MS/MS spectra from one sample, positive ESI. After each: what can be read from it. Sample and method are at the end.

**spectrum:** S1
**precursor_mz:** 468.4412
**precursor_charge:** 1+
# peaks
    468.4410: 289 = precursor
    394.2995: 87
    369.3558: 192
    368.3525: 999 = C23H46NO2+
    328.3212: 165 = C20H42NO2+
    312.2983: 58
    311.2946: 381 = C20H39O2+
    133.0863: 84
    123.1172: 97
    109.1018: 51 = C8H13+
    102.0918: 95 = C5H12NO+
    95.0861: 41 = C7H11+
    90.9774: 46
    89.0603: 141
    85.1017: 43 = C6H13+
    85.0655: 64 = C5H9O+
    83.0862: 46 = C6H11+
    81.0706: 54 = C6H9+
    80.9486: 74
    71.0863: 54 = C5H11+
    62.0609: 141 = C2H8NO+
    57.0708: 54 = C4H9+
ID: Tentatively CCCCCCCCCCCCCCCCCC(=O)OCCN1C(C)(C)CC(O)CC1(C)C or a related isomer (C29H57NO3, [M+H]+). Estimated probability 0.69. Retention 377 s.
Structure candidates for C29H57NO3 [M+H]+, most likely first: CCCCCCCCCCCCCCCCCC(=O)OCCN1C(C)(C)CC(O)CC1(C)C, p=0.69; other, p=0.31

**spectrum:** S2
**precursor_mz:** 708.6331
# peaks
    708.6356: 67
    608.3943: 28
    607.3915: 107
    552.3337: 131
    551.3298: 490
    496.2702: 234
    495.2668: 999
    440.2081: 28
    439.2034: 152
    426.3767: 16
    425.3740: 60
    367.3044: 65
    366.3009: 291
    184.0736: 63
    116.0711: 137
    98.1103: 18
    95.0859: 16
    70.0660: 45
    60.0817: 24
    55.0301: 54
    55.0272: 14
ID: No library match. Formula: undetermined. Fragments with one fitting formula: 116.0711 C5H10NO2+, 55.0301 C2H3N2+. Retention 499 s.

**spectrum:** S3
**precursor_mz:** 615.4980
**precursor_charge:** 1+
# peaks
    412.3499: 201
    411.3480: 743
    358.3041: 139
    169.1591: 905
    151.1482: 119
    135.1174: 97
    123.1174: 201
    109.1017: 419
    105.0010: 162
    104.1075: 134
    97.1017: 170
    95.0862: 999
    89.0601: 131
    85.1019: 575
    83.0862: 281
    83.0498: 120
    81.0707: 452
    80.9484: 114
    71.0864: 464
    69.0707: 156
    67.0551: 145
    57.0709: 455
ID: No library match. Formula: undetermined. Fragments with one fitting formula: 151.1482 C11H19+, 135.1174 C10H15+, 109.1017 C8H13+, 104.1075 C5H14NO+, 97.1017 C7H13+, 95.0862 C7H11+, 89.0601 C4H9O2+, 85.1019 C6H13+, 83.0862 C6H11+, 83.0498 C5H7O+, 81.0707 C6H9+, 71.0864 C5H11+, 69.0707 C5H9+, 67.0551 C5H7+, 57.0709 C4H9+. Retention 524 s.

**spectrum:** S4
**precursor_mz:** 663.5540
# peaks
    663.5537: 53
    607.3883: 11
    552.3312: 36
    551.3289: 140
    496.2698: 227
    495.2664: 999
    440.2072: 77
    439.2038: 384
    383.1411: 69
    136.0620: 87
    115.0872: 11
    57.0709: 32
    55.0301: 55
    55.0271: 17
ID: Composition C39H76NaO6+; not identified further. This ion alone may not settle the call. Some main peaks are unassigned, so the spectrum may be mixed. Retention 543 s.

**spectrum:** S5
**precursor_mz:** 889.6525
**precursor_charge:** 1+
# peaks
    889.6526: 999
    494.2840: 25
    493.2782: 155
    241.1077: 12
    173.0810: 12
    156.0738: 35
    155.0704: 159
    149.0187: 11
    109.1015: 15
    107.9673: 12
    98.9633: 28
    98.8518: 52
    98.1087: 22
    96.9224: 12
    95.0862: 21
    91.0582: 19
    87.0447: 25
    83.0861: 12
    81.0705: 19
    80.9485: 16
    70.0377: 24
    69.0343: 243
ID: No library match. Formula: undetermined. Fragments with one fitting formula: 109.1015 C8H13+, 95.0862 C7H11+, 87.0447 C4H7O2+, 83.0861 C6H11+, 81.0705 C6H9+, 69.0343 C4H5O+. Retention 569 s.

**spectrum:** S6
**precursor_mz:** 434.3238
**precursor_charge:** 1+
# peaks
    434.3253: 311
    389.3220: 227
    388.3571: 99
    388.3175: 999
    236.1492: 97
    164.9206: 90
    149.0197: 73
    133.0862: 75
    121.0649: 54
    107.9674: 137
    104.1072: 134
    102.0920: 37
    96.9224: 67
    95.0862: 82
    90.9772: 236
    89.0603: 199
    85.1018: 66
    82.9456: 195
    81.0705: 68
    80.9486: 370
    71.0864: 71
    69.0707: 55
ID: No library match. Formula: undetermined. Fragments with one fitting formula: 104.1072 C5H14NO+, 95.0862 C7H11+, 89.0603 C4H9O2+, 85.1018 C6H13+, 81.0705 C6H9+, 71.0864 C5H11+, 69.0707 C5H9+. Possible markers: 89.0603 (polyethylene glycol unit). Retention 570 s.

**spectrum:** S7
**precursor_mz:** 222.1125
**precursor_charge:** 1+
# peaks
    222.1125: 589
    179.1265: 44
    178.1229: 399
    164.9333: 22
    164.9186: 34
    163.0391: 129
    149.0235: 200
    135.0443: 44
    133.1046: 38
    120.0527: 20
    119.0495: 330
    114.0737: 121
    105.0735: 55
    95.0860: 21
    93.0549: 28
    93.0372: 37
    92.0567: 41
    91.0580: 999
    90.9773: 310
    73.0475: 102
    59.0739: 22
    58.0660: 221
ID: Ion formula probably C12H16NO3+. The call may need more than this one scan. Retention 570 s.

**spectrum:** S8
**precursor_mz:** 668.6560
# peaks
    650.6433: 160
    632.6345: 86 = C42H82NO2+ loss of 2 H2O
    485.3731: 87
    368.3891: 167 = C24H50NO+
    318.3002: 108
    301.2933: 131
    300.2898: 563 = C18H38NO2+
    283.2828: 173
    282.2794: 677 = C18H36NO+
    265.2499: 166
    264.2688: 492 = C18H34N+
    123.1173: 112
    115.0871: 150
    109.1016: 142 = C8H13+
    97.1017: 141 = C7H13+
    95.0861: 232 = C7H11+
    85.1019: 111 = C6H13+
    83.0863: 146 = C6H11+
    81.0706: 150 = C6H9+
    71.0863: 127 = C5H11+
    60.0453: 999 = C2H6NO+
    57.0707: 107 = C4H9+
ID: Probably Cer 42:0;O3, C42H85NO4, as [M+H]+. Estimated probability 0.71. Retention 580 s.

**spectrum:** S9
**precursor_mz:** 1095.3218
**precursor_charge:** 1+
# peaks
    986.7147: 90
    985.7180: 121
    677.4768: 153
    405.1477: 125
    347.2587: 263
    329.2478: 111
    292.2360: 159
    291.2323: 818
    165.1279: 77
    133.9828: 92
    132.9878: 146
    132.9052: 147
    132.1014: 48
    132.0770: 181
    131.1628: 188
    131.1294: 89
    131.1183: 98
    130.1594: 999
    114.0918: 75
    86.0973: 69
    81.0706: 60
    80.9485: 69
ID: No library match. Formula: undetermined. Fragments with one fitting formula: 131.1294 C5H15N4+, 130.1594 C8H20N+, 114.0918 C6H12NO+, 86.0973 C5H12N+, 81.0706 C6H9+. Retention 586 s.

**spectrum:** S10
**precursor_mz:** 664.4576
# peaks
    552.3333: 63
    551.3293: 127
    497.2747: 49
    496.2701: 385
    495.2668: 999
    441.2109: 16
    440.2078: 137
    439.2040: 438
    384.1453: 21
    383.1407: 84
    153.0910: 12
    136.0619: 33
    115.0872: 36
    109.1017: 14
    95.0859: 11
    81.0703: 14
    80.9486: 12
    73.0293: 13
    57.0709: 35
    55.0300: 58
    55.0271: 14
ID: Likely Tris(2,4-di-tert-butylphenyl)phosphate, CC(C)(C)c1ccc(OP(=O)(Oc2ccc(C(C)(C)C)cc2C(C)(C)C)Oc2ccc(C(C)(C)C)cc2C(C)(C)C)c(C(C)(C)C)c1 (C42H63O4P, [M+H]+). What was isolated is the M+1 isotope of that ion. Estimated probability 0.77. Retention 587 s.

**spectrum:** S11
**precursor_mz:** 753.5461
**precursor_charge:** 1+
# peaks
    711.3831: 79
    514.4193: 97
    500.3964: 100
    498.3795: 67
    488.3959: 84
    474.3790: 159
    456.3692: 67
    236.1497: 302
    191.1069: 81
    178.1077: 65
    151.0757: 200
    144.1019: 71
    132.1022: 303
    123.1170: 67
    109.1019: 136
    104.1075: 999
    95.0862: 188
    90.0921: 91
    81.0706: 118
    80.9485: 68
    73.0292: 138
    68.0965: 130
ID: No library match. Formula: undetermined. Fragments with one fitting formula: 109.1019 C8H13+, 104.1075 C5H14NO+, 95.0862 C7H11+, 90.0921 C4H12NO+, 81.0706 C6H9+, 73.0292 C3H5O2+. Possible markers: 104.1075 (choline). Retention 588 s.

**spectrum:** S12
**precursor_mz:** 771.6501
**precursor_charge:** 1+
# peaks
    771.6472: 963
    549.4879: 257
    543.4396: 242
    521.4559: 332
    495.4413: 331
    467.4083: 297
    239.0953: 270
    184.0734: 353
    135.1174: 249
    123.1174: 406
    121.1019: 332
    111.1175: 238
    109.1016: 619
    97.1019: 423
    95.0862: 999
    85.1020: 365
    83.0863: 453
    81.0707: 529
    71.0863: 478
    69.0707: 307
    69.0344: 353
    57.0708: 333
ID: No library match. Formula: undetermined. Fragments with one fitting formula: 135.1174 C10H15+, 121.1019 C9H13+, 111.1175 C8H15+, 109.1016 C8H13+, 97.1019 C7H13+, 95.0862 C7H11+, 85.1020 C6H13+, 83.0863 C6H11+, 81.0707 C6H9+, 71.0863 C5H11+, 69.0707 C5H9+, 69.0344 C4H5O+, 57.0708 C4H9+. Retention 630 s.

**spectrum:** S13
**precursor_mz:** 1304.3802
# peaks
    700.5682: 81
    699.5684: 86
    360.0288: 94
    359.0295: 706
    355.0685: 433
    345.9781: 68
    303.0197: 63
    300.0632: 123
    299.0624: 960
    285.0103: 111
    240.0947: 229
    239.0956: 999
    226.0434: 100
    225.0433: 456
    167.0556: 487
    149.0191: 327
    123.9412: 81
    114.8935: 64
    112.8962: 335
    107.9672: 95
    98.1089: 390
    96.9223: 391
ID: Reads as siloxane background ion. Estimated probability 0.95. Retention 634 s.

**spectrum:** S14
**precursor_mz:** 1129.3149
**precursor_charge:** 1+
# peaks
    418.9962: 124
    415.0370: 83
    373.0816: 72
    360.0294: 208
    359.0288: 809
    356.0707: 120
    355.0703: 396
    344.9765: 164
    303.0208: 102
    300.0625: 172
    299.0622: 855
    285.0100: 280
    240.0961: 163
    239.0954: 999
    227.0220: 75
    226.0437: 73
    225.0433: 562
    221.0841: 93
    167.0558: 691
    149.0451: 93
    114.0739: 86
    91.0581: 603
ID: Reads as siloxane background ion. Estimated probability 0.95. Retention 637 s.

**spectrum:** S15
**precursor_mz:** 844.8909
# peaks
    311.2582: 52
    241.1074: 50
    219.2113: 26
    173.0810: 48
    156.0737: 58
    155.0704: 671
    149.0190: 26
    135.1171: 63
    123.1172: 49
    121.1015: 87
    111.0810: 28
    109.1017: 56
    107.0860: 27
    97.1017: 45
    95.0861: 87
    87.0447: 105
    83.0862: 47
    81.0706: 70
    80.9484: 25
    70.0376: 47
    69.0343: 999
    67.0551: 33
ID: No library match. Formula: undetermined. Fragments with one fitting formula: 135.1171 C10H15+, 121.1015 C9H13+, 109.1017 C8H13+, 95.0861 C7H11+, 87.0447 C4H7O2+, 81.0706 C6H9+, 69.0343 C4H5O+. Retention 647 s.

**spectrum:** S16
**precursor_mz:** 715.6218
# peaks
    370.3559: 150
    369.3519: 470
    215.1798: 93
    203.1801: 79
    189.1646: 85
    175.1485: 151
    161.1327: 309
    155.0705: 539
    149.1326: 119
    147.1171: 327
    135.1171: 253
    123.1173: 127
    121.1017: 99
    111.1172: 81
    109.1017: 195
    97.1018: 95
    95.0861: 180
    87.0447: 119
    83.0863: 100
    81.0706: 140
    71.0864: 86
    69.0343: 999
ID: Tentatively the lipid CE 22:6 (C49H76O2, [M+NH4]+). What was isolated is the M+1 isotope of that ion. Estimated probability 0.68. Retention 672 s.

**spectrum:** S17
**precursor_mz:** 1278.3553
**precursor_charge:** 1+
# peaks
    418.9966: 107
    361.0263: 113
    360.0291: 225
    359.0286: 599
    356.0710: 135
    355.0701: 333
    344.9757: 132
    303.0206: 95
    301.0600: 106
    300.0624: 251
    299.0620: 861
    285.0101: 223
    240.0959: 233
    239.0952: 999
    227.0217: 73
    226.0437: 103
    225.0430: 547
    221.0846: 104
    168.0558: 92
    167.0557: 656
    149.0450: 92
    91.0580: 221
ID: Reads as siloxane background ion. Estimated probability 0.95. Retention 679 s.

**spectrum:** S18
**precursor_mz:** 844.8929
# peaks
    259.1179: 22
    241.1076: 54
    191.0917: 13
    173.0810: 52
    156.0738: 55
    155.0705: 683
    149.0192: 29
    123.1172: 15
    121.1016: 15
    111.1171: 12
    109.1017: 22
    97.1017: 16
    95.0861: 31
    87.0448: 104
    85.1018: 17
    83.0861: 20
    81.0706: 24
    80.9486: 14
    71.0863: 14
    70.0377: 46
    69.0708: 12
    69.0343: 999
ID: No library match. Formula: undetermined. Fragments with one fitting formula: 87.0448 C4H7O2+, 69.0343 C4H5O+. Retention 715 s.

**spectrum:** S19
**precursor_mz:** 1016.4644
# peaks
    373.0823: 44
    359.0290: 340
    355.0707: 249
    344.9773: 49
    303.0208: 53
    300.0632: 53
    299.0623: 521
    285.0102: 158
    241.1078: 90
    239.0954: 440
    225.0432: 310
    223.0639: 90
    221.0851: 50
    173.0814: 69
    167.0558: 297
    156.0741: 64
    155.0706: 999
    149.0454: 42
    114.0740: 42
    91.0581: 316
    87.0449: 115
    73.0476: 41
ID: Reads as siloxane background ion. Estimated probability 0.95. Retention 805 s.

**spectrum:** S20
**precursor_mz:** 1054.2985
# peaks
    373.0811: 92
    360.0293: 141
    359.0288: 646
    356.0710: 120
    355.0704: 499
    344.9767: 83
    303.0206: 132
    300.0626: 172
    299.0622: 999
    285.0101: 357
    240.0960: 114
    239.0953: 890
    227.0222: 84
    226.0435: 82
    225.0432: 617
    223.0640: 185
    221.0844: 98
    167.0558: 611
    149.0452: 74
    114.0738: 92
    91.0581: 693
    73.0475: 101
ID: Reads as siloxane background ion. Estimated probability 0.95. Retention 819 s.

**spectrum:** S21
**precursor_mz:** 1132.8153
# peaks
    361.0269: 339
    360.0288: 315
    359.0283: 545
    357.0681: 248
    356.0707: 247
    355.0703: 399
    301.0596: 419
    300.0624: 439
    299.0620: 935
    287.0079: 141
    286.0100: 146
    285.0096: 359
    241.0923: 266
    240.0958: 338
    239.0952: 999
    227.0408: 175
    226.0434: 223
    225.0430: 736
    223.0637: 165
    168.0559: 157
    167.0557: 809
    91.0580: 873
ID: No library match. Formula: undetermined. Fragments with one fitting formula: 168.0559 C10H6N3+. Retention 849 s.

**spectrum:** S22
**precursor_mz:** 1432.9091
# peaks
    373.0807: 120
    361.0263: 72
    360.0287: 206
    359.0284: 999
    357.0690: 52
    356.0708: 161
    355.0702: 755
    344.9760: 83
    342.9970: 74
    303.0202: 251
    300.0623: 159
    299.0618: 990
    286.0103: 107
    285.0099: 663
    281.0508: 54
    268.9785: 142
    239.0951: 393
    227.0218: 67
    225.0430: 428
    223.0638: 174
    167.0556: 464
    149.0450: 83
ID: Reads as siloxane background ion. Estimated probability 0.95. Retention 857 s.

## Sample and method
Mass spectrometer: Q Exactive Plus
Run type: pooled QC
Title: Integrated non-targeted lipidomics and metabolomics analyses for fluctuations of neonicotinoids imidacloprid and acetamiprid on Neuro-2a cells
